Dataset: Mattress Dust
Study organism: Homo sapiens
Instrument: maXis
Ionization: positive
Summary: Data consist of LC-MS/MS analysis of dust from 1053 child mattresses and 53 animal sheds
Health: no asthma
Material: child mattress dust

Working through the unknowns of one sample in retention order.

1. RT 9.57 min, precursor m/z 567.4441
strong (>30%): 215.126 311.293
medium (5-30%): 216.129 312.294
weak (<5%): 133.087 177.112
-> Ion formula probably C30H63O9+. A better scan would help confirm this.
Chance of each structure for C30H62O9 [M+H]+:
- CCCCCCCCCCCCCCOCCOCCOCCOCCOCCOCCOCCOCCO (0.31)
- something else (0.69)
Assigned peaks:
- 311.293 C20H39O2+
- 215.126 C11H19O4+
- 177.112 C8H17O4+
- 133.087 C6H13O3+

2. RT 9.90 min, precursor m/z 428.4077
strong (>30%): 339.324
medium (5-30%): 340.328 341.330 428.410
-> Likely formula C26H54NO3 ([M]+, ion C26H54NO3+).
Chance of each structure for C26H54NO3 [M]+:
- CCCCCCCCCCCCCCCCCCCC(=O)OCC[N+](C)(C)CCO (in silico) (0.17)
- something else (0.83)
Assigned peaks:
- 428.410 C26H54NO3+ precursor
- 339.324 C22H43O2+ loss of C4H11NO

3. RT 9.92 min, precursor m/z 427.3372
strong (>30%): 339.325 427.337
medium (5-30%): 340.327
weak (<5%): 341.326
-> [M+Na]+ of C23H48O5; a weak lead is 2-[2-[2-(2-pentadecoxyethoxy)ethoxy]ethoxy]ethanol, CCCCCCCCCCCCCCCOCCOCCOCCOCCO or something close to it. Likely class: Organooxygen compounds. This ion alone may not settle the call.
Assigned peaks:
- 427.337 C23H48NaO5+ precursor
- 339.325 C22H43O2+ loss of CH5NaO3

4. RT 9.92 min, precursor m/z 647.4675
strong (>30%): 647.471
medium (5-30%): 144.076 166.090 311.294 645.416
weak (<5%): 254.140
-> Ion formula probably C33H68NaO10+. A better scan would help confirm this.

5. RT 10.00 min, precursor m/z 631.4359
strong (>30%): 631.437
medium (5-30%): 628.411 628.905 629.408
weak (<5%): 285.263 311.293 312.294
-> Ion formula probably C32H64NaO10+. This ion alone may not settle the call.

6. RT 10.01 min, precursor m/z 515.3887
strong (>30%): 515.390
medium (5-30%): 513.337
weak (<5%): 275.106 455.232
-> Ion formula probably C27H56NaO7+. This ion alone may not settle the call.

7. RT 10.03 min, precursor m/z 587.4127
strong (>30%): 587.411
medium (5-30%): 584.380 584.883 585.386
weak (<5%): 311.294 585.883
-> Ion formula C30H60NaO9+; adduct and structure open. This ion alone may not settle the call.

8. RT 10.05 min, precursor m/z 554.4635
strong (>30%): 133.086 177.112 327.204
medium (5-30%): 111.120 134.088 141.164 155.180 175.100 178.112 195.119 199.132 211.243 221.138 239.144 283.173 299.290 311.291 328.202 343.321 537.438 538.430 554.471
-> [M+NH4]+ of C29H60O8; a weak lead is CCCCCCCCCCCCCCCOCCOCCOCCOCCOCCOCCOCCO or something close to it.
Chance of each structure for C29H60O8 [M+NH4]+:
- CCCCCCCCCCCCCCCOCCOCCOCCOCCOCCOCCOCCO (0.54)
- something else (0.46)
Assigned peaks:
- 538.430 C28H60NO8+ loss of CH4
- 537.438 C29H61O8+ loss of NH3
- 327.204 C14H31O8+
- 283.173 C12H27O7+
- 211.243 C15H31+
- 199.132 C11H19O3+
- 155.180 C11H23+
- 141.164 C10H21+

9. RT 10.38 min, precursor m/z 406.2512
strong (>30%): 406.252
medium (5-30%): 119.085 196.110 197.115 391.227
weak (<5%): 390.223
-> Likely diAMS, CC(C)(c1ccccc1)c1ccc(Nc2ccc(C(C)(C)c3ccccc3)cc2)cc1 (C30H31N, [M+H]+).
Chance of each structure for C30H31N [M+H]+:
- diAMS, CC(C)(c1ccccc1)c1ccc(Nc2ccc(C(C)(C)c3ccccc3)cc2)cc1 (0.84)
- something else (0.16)
Assigned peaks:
- 406.252 C30H32N+ precursor
- 390.223 C29H28N+ loss of CH4
- 196.110 C14H14N+
- 119.085 C9H11+ (piece *C(C)(C)c1ccccc1)

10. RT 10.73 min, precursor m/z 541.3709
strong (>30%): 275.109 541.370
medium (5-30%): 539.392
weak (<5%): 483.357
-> [M+Na]+ of C28H54O8; probably CCCCCCCCCCCCCCCCCC(=O)OCCOCCOCCOCCOCC(=O)O or a near isomer. A better scan would help confirm this.
Chance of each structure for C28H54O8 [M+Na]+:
- CCCCCCCCCCCCCCCCCC(=O)OCCOCCOCCOCCOCC(=O)O (0.74)
- something else (0.26)

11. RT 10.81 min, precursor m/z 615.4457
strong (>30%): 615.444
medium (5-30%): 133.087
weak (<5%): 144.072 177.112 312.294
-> Likely formula C32H64O9 ([M+Na]+, ion C32H64NaO9+). This ion alone may not settle the call.

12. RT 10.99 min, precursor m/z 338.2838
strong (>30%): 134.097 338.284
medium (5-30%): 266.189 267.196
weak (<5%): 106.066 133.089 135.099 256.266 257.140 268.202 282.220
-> Likely CC(C)(C)CC(C)(C)c1ccc(Nc2ccc(C(C)(C)C)cc2)cc1 (C24H35N, [M+H]+). Likely class: Benzene and substituted derivatives.
Chance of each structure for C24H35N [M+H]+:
- CC(C)(C)CC(C)(C)c1ccc(Nc2ccc(C(C)(C)C)cc2)cc1 (0.75)
- something else (0.25)
Assigned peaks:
- 338.284 C24H36N+ precursor
- 266.189 C19H24N+ (piece *C(C)(C)c1ccc(Nc2ccc(C(C)(C)C)cc2)cc1)
- 134.097 C9H12N+

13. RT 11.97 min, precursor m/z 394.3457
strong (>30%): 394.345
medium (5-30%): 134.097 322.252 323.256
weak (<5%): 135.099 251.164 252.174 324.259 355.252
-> Likely DODPA, CC(C)(C)CC(C)(C)c1ccc(Nc2ccc(C(C)(C)CC(C)(C)C)cc2)cc1 (C28H43N, [M+H]+).
Chance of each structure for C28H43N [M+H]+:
- DODPA, CC(C)(C)CC(C)(C)c1ccc(Nc2ccc(C(C)(C)CC(C)(C)C)cc2)cc1 (0.71)
- CCCCCC(C)(C)c1ccc(Nc2ccc(C(C)(C)CCCCC)cc2)cc1 (0.12)
- CCC(C)(C)C(C)(C)c1ccc(Nc2ccc(C(C)(C)C(C)(C)CC)cc2)cc1 (0.04)
- something else (0.13)
Assigned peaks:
- 394.345 C28H44N+ precursor
- 322.252 C23H32N+ (piece *C(C)(C)c1ccc(Nc2ccc(C(C)(C)CC(C)(C)C)cc2)cc1)
- 134.097 C9H12N+

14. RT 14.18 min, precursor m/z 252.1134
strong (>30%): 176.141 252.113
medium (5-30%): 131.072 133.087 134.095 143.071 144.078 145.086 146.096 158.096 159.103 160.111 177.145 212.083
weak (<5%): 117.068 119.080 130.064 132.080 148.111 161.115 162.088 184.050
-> Formula candidates: C14H19ClNO+ (score 0.11, explains 73%).

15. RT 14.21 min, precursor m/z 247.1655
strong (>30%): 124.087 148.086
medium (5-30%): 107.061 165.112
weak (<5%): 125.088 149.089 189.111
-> Ion formula probably C12H19N6+.
Assigned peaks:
- 165.112 C8H13N4+ loss of C4H6N2
- 148.086 C8H10N3+ loss of C4H9N3
- 124.087 C6H10N3+
- 107.061 C6H7N2+
